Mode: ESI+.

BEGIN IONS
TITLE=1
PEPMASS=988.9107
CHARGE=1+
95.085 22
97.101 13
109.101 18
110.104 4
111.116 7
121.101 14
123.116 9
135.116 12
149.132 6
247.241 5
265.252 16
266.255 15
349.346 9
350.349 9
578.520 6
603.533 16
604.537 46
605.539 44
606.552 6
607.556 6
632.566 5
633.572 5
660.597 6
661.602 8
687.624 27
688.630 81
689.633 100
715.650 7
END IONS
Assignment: Ion formula probably C63H120NO6+. The selected precursor is its M+2 isotope peak. Retention time: 4390 s.

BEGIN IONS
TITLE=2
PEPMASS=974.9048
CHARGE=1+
91.054 10 C7H7+
93.069 12 C7H9+
95.085 40 C7H11+
97.101 24 C7H13+
109.100 22 C8H13+
111.116 15 C8H15+
121.101 22 C9H13+
123.116 12 C9H15+
135.116 20 C10H15+
199.147 14 C15H19+
213.163 22 C16H21+
223.149 12
227.178 20 C17H23+
230.090 9
269.226 16 C20H29+
283.241 20 C21H31+
311.236 100 C22H31O+
346.159 9
357.090 9
394.120 10
545.100 10
559.272 9
647.411 9
676.617 12
692.709 10
774.834 10
869.770 10
926.096 10
END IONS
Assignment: Ion formula probably C62H120NO6+. Retention time: 4406 s.

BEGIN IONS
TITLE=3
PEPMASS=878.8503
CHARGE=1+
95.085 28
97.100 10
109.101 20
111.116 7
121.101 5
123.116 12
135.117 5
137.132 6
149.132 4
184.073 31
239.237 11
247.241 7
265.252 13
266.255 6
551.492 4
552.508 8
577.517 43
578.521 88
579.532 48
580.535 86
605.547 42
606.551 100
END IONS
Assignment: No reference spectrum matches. No formula scored well. By mass alone: 137.132 C10H17+, 135.117 C10H15+, 123.116 C9H15+, 111.116 C8H15+, 109.101 C8H13+, 97.100 C7H13+, 95.085 C7H11+. Retention time: 4400 s.

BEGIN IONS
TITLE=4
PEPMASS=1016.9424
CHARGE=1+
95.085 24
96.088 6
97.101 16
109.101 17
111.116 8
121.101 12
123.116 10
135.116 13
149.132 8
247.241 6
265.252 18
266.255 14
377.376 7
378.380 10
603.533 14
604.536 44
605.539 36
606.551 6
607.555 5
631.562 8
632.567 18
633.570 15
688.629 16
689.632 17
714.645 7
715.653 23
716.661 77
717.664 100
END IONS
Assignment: Ion formula probably C65H124NO6+. The selected precursor is its M+2 isotope peak. Retention time: 4423 s.

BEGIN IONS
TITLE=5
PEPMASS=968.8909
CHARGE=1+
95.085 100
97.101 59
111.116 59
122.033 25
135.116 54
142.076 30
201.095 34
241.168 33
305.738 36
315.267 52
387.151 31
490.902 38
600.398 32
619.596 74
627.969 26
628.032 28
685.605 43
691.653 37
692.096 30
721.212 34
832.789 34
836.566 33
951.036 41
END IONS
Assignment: Ion formula probably C63H118NO5+. A better scan would help confirm this. Retention time: 4404 s.

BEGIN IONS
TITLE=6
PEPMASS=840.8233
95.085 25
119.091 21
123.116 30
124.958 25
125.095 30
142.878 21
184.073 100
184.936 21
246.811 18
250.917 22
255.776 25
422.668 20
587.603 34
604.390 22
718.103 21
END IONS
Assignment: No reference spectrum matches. No formula scored well. By mass alone: 125.095 C8H13O+, 123.116 C9H15+, 95.085 C7H11+. Retention time: 4391 s.

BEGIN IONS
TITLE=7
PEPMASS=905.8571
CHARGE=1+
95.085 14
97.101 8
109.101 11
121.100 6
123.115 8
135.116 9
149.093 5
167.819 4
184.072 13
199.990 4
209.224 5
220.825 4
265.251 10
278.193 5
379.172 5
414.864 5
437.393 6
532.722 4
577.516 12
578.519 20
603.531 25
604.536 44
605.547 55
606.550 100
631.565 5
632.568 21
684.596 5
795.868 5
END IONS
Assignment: Ion formula probably C57H113N2O5+. A better scan would help confirm this. Retention time: 4385 s.

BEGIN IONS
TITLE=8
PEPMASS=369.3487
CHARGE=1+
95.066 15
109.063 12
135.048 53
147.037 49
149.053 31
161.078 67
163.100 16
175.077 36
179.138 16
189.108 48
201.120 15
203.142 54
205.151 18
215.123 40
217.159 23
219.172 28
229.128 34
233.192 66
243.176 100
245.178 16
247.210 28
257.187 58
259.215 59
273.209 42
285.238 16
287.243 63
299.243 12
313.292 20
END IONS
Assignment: The ion is C27H45+. A better scan would help confirm this. Much of the strong signal is not assigned to this ion. Retention time: 4394 s.

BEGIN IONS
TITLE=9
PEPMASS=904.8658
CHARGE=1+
95.085 14 C7H11+
97.100 6 C7H13+
109.101 11 C8H13+
111.116 4 C8H15+
121.101 6 C9H13+
123.116 5 C9H15+
135.116 7 C10H15+
184.073 11 C9H12O4+•
247.241 5 C18H31+
265.252 17 C18H33O+
577.517 22 C37H69O4+
603.532 45
605.548 100 C39H73O4+
631.564 19
END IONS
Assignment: Ion formula probably C58H114NO5+. A better scan would help confirm this. Retention time: 4406 s.

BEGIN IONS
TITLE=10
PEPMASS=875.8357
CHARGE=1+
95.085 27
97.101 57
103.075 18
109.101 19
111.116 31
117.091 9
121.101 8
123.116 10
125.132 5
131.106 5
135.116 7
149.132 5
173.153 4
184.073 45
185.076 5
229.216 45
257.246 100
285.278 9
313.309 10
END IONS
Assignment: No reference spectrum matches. No formula scored well. By mass alone: 135.116 C10H15+, 123.116 C9H15+, 121.101 C9H13+, 117.091 C6H13O2+, 111.116 C8H15+, 109.101 C8H13+, 103.075 C5H11O2+, 97.101 C7H13+, 95.085 C7H11+. Retention time: 4418 s.

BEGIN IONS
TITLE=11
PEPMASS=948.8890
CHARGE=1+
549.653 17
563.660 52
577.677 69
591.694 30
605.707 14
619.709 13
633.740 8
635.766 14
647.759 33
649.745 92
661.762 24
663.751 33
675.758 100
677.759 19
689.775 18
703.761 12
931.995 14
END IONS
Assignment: Ion formula probably C60H118NO6+. A better scan would help confirm this. Retention time: 4410 s.

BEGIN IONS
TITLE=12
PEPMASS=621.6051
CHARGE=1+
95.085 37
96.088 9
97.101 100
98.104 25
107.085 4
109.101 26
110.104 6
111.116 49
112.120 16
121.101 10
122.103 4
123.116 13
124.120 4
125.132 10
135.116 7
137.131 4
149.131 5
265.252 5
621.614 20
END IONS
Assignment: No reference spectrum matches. Formula candidates: C43H77N2+ (66% of fragment height). By mass alone: 149.131 C11H17+, 135.116 C10H15+, 125.132 C9H17+, 123.116 C9H15+, 121.101 C9H13+, 111.116 C8H15+, 109.101 C8H13+, 97.101 C7H13+, 95.085 C7H11+. Retention time: 4417 s.

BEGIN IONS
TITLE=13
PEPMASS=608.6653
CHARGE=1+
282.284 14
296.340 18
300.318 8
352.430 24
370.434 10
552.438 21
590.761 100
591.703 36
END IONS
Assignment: Likely inorganic or metal-containing ion. Retention time: 4425 s.

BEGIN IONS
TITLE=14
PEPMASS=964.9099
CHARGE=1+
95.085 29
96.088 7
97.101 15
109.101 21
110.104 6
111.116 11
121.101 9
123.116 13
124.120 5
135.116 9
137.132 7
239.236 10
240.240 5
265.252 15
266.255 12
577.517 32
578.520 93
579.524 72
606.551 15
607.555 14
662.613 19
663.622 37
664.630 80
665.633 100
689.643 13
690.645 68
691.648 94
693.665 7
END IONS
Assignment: Ion formula probably C61H120NO6+. The selected precursor is its M+2 isotope peak. Retention time: 4427 s.

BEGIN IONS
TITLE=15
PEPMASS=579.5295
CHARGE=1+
93.069 3 C7H9+
95.085 65 C7H11+
96.088 6
97.100 27 C7H13+
107.085 3 C8H11+
109.101 44 C8H13+
110.104 5
111.116 13 C8H15+
121.101 8 C9H13+
122.104 3
123.116 25 C9H15+
124.120 3
125.132 4 C9H17+
135.116 8 C10H15+
136.120 3
137.132 12 C10H17+
149.132 3 C11H17+
151.147 6 C11H19+
165.163 4 C12H21+
221.225 4 C16H29+
239.236 16 C16H31O+
240.240 3
265.251 4 C18H33O+
266.255 6
267.268 7 C18H35O+
579.531 100 C37H71O4+ (precursor)
END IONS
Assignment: Ion formula probably C37H71O4+. Retention time: 4382 s.

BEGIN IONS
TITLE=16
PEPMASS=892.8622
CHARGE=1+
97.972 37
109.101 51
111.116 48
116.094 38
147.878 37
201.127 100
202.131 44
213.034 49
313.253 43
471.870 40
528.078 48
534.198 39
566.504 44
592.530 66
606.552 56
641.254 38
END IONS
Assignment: Ion formula probably C57H114NO5+. Retention time: 4411 s.

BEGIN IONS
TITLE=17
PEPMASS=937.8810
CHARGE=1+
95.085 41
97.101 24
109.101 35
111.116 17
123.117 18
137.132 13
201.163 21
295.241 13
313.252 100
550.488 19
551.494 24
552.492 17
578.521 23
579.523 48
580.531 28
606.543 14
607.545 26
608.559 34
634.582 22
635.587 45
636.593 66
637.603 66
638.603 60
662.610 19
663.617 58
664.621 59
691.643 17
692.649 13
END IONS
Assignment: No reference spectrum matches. No formula scored well. By mass alone: 137.132 C10H17+, 123.117 C9H15+, 111.116 C8H15+, 109.101 C8H13+, 97.101 C7H13+, 95.085 C7H11+. Retention time: 4396 s.

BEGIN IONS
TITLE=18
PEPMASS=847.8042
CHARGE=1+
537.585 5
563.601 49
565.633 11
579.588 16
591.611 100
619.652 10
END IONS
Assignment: Ion formula probably C55H107O5+. A better scan would help confirm this. Retention time: 4381 s.

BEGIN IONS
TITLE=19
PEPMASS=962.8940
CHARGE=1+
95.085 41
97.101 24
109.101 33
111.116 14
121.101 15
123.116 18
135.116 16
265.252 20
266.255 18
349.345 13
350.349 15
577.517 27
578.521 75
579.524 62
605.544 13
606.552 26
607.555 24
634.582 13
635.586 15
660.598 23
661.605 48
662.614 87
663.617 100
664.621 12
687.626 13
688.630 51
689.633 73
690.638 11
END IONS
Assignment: Ion formula probably C61H118NO6+. The selected precursor is its M+2 isotope peak. Retention time: 4387 s.

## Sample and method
Source: Homo sapiens
Mass spectrometer: LTQ Orbitrap Velos
Study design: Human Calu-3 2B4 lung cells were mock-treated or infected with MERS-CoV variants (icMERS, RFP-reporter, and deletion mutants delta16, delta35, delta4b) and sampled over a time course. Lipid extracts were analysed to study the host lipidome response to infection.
Material: Calu-3 2B4 cells
Treatment: MERS-CoV delta35 mutant infection
Method: lipidomics, positive mode
Time: 0 hours
Study: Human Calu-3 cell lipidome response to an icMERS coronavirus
